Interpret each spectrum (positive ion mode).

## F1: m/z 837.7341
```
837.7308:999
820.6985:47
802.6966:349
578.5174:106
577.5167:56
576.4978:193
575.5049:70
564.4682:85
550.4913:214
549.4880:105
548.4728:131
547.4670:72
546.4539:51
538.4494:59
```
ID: Best ion formula, uncertain: C51H98NO7+. What was isolated is the M+1 isotope of that ion. Confidence 0.51. RT 9.0 min.

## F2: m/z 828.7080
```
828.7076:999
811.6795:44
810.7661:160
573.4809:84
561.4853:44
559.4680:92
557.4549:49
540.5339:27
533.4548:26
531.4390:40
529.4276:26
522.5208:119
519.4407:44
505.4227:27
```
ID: Composition C52H94NO6+; not identified further. Class: Glycerolipids. Confidence 0.98. RT 9.7 min.
Peaks: 505.4227 C32H57O4+; 519.4407 C33H59O4+; 522.5208 C34H68NO2+; 529.4276 C34H57O4+; 531.4390 C34H59O4+; 533.4548 C34H61O4+; 540.5339 C34H70NO3+; 557.4549 C36H61O4+; 559.4680 C36H63O4+; 561.4853 C36H65O4+; 811.6795 C52H91O6+; 828.7076 precursor

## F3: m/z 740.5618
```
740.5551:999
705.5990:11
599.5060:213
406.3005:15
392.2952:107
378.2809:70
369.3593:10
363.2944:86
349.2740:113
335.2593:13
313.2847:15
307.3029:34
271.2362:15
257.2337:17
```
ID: Best ion formula, uncertain: C42H79NO7P+. Confidence 0.75. RT 7.4 min.
Peaks: 335.2593 C21H35O3+; 349.2740 C22H37O3+; 363.2944 C26H37N+•; 378.2809 C26H36NO+; 599.5060 C39H67O4+; 740.5551 precursor

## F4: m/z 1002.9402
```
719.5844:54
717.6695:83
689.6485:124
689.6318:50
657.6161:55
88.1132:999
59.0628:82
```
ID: Best ion formula, uncertain: C64H124NO6+. Confidence 0.72. RT 11.1 min.
Peaks: 657.6161 C44H81O3+; 689.6485 C45H85O4+

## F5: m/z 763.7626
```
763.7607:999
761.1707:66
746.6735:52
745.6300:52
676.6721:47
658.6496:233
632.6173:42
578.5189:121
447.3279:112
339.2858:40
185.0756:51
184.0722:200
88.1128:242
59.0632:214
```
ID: Fragments with one fitting formula: 88.1128 C5H14N+. RT 8.9 min.

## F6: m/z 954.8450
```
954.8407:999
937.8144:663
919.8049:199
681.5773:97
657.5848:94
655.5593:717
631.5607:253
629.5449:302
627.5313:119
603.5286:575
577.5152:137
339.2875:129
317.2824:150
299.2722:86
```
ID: Composition C61H112NO6+; not identified further. RT 10.7 min.

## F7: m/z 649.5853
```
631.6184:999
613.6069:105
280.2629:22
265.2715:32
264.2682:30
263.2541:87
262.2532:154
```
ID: Best ion formula, uncertain: C43H78NaO2+. This ion alone may not settle the call. Some main peaks are unassigned, so the spectrum may be mixed. RT 8.7 min.

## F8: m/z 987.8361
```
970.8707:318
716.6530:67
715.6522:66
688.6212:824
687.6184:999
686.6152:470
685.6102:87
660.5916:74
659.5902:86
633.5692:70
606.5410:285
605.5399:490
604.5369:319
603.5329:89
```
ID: Composition C63H112NaO6+; not identified further. This ion alone may not settle the call. RT 11.0 min.

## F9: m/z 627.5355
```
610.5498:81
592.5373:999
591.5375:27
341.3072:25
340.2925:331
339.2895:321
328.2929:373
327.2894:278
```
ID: Best ion formula, uncertain: C41H71O4+. This ion alone may not settle the call. RT 8.1 min.

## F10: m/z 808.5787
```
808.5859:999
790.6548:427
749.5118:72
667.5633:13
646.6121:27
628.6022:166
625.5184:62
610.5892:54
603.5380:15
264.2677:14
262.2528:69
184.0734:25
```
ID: Best ion formula, uncertain: C44H84NNaO8P+. RT 7.5 min.

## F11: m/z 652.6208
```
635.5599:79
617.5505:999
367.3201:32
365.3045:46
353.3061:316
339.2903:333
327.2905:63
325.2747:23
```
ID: Best ion formula, uncertain: C41H82NO4+. A better scan would help confirm this. Some main peaks are unassigned, so the spectrum may be mixed. RT 8.3 min.

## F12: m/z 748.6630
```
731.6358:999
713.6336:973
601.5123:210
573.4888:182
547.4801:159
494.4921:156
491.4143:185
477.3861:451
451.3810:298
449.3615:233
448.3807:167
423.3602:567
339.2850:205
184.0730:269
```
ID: Neutral losses: NH3 to 731.6358. RT 9.1 min.

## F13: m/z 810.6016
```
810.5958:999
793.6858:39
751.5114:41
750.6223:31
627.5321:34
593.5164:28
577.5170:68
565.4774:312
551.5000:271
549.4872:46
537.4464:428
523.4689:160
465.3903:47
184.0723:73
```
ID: C46H85NO8P+; most likely C46H84NO8P as [M+H]+. No structure assigned. Class: Glycerophospholipids. Confidence 0.85. RT 9.1 min.
Peaks: 184.0723 C5H15NO4P+; 523.4689 C33H63O4+; 537.4464 C33H62O3P+; 549.4872 C35H65O4+; 551.5000 C35H67O4+; 565.4774 C35H66O3P+; 577.5170 C37H69O4+; 627.5321 C41H71O4+; 810.5958 precursor

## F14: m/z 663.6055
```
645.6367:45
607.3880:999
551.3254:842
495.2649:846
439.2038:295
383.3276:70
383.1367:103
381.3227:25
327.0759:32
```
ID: Composition C44H80NaO2+; not identified further. This ion alone may not settle the call. Some main peaks are unassigned, so the spectrum may be mixed. RT 9.0 min.

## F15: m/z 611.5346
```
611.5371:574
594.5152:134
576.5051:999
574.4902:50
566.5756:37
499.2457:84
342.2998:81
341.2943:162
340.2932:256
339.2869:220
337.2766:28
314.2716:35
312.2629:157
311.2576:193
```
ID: Best ion formula, uncertain: C36H71N2O5+. RT 7.4 min.

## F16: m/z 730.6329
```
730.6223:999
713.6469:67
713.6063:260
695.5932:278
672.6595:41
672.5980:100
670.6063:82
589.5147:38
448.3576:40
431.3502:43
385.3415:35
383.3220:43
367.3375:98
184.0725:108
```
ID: Neutral losses: NH3 to 713.6063. RT 8.7 min.

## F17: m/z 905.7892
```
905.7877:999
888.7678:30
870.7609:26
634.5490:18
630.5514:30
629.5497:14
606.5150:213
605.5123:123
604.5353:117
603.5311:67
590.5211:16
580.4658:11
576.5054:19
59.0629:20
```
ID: Best ion formula, uncertain: C55H105N2O7+. This ion alone may not settle the call. Confidence 0.81. RT 9.5 min.
Peaks: 870.7609 C55H100NO6+; 888.7678 C55H102NO7+; 905.7877 precursor

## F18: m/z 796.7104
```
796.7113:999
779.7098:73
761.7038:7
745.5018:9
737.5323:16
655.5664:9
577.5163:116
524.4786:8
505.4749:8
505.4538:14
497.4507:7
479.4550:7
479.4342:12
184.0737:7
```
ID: Tentatively the lipid Cer 50:3;O3 (C50H95NO4, [M+Na]+). This ion alone may not settle the call. Confidence 0.69. RT 9.4 min.
Peaks: 524.4786 C34H63NNaO+; 655.5664 C41H76NaO4+; 779.7098 C50H94NNaO3+•; 796.7113 precursor

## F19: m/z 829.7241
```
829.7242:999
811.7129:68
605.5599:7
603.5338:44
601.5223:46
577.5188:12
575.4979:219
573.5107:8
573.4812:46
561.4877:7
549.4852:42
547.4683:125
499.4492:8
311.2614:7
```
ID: Composition C53H97O6+; not identified further. Confidence 0.99. RT 10.2 min.
Peaks: 547.4683 C35H63O4+; 549.4852 C35H65O4+; 577.5188 C37H69O4+; 601.5223 C39H69O4+; 603.5338 C39H71O4+; 811.7129 C53H95O5+; 829.7242 precursor

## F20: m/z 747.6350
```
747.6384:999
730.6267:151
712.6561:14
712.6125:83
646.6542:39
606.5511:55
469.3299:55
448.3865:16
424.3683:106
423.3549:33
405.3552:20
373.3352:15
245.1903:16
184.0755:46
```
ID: Best ion formula, uncertain: C42H88N2O6P+. RT 8.8 min.

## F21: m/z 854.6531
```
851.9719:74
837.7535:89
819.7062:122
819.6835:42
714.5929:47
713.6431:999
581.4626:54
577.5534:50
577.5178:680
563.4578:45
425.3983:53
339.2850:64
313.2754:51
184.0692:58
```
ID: Best ion formula, uncertain: C52H88NO8+. This ion alone may not settle the call. Confidence 0.70. RT 8.8 min.
Peaks: 313.2754 C19H37O3+; 425.3983 C27H53O3+; 577.5178 C37H69O4+; 577.5534 C38H73O3+; 713.6431 C47H85O4+

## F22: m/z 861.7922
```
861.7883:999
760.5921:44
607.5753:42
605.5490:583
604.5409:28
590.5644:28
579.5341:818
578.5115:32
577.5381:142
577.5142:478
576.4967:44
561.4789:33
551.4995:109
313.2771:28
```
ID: Best ion formula, uncertain: C55H105O6+. This ion alone may not settle the call. Confidence 0.71. RT 10.8 min.
Peaks: 551.4995 C35H67O4+; 579.5341 C37H71O4+; 605.5490 C39H73O4+; 861.7883 precursor

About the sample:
Run type: pooled QC
Method: positive mode QTOF
Project: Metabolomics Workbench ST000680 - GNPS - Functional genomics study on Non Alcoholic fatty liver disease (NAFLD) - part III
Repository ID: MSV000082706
